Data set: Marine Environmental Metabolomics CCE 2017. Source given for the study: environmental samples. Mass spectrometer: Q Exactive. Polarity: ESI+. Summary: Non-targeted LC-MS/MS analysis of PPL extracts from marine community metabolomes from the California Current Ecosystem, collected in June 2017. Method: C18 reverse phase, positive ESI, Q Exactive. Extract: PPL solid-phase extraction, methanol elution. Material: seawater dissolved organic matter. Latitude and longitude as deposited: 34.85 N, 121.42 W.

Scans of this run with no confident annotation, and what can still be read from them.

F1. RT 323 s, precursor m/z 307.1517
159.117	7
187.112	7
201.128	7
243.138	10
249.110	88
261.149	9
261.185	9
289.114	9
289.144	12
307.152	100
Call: No confident match or formula.

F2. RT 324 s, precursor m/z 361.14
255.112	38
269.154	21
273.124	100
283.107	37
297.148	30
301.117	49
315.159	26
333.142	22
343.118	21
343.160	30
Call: No confident match or formula.

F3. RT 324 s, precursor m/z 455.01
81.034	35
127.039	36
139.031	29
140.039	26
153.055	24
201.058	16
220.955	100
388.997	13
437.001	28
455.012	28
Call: By mass alone: 153.055 C8H9O3+, 127.039 C6H7O3+, 81.034 C5H5O+.

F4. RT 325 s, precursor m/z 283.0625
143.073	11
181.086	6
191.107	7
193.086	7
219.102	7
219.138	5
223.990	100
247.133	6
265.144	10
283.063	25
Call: Unknown.

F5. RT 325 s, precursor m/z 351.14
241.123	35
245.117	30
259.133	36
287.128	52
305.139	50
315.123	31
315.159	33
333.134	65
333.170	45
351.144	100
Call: Reads as calcium adduct ion (CaC18H28O2Cl+). (p = 0.57)

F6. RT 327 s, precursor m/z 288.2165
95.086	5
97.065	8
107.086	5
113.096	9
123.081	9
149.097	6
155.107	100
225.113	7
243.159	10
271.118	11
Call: By mass alone: 155.107 C9H15O2+, 113.096 C7H13O+, 97.065 C6H9O+, 95.086 C7H11+.

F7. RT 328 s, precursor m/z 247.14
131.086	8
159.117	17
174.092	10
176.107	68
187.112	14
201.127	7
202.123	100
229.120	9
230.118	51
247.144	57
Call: Unknown.

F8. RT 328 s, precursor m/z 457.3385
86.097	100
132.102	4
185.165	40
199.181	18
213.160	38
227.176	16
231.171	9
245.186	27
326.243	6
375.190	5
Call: By mass alone: 86.097 C5H12N+.

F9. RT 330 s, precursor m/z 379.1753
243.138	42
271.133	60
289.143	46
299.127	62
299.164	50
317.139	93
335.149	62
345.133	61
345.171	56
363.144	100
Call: Not annotated.

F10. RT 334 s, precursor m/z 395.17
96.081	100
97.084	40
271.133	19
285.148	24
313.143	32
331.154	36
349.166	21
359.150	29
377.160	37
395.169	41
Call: By mass alone: 96.081 C6H10N+.

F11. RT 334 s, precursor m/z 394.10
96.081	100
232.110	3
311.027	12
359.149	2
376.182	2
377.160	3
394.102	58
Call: By mass alone: 96.081 C6H10N+.

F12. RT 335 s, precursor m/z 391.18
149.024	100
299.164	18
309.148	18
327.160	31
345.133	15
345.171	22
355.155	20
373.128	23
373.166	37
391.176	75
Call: No annotation.

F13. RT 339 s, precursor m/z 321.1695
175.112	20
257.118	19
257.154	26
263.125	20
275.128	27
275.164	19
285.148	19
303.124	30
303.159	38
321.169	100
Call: No confident match or formula.

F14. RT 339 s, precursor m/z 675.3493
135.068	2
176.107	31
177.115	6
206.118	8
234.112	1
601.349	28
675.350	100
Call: Unknown.

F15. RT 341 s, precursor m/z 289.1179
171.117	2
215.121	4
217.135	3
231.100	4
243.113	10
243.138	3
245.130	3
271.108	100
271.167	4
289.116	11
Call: Unassigned.

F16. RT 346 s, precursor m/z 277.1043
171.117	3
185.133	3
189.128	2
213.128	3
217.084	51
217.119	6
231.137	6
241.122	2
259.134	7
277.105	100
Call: Unassigned.

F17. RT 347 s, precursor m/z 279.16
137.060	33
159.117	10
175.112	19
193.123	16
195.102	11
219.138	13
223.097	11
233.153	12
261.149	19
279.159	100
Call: By mass alone: 159.117 C12H15+.

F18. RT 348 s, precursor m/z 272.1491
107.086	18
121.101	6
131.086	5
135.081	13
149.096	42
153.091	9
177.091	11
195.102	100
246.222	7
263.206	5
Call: By mass alone: 149.096 C10H13O+, 135.081 C9H11O+, 121.101 C9H13+, 107.086 C8H11+.

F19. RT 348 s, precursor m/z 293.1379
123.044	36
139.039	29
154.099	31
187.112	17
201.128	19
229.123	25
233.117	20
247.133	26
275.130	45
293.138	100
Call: By mass alone: 139.039 C7H7O3+, 123.044 C7H7O2+.

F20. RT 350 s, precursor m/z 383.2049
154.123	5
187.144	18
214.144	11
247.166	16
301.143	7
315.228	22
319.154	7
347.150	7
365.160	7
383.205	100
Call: By mass alone: 154.123 C9H16NO+.

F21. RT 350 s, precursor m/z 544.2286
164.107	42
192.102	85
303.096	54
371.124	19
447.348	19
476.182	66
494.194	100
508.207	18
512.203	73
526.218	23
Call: By mass alone: 164.107 C10H14NO+.

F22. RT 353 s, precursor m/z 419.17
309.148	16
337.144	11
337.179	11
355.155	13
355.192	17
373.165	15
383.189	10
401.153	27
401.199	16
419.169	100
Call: No annotation.

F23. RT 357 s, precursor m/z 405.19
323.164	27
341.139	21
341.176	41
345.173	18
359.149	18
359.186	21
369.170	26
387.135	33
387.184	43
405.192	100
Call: Unknown.

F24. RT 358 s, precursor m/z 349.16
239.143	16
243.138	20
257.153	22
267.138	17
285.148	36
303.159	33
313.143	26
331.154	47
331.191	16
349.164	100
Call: Reads as calcium adduct ion (CaC14H31NO4S+). (p = 0.56)

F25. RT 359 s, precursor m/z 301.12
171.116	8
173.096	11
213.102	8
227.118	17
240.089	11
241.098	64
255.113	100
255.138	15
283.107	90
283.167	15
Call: Unknown.

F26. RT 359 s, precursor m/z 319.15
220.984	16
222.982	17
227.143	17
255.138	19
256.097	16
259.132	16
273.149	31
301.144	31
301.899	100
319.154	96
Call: Not annotated.

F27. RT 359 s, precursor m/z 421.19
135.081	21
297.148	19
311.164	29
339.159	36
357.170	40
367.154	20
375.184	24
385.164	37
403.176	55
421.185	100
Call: By mass alone: 135.081 C9H11O+.

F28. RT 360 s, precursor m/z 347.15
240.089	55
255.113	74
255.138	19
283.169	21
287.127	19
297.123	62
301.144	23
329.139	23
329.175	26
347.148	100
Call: Reads as calcium adduct ion (CaC16H28O4Na+). (p = 0.56)

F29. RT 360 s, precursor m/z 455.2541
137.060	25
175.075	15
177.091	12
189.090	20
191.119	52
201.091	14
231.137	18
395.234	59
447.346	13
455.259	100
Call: No annotation.

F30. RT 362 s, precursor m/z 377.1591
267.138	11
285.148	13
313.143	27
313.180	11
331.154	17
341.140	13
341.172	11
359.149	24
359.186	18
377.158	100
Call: Not annotated.
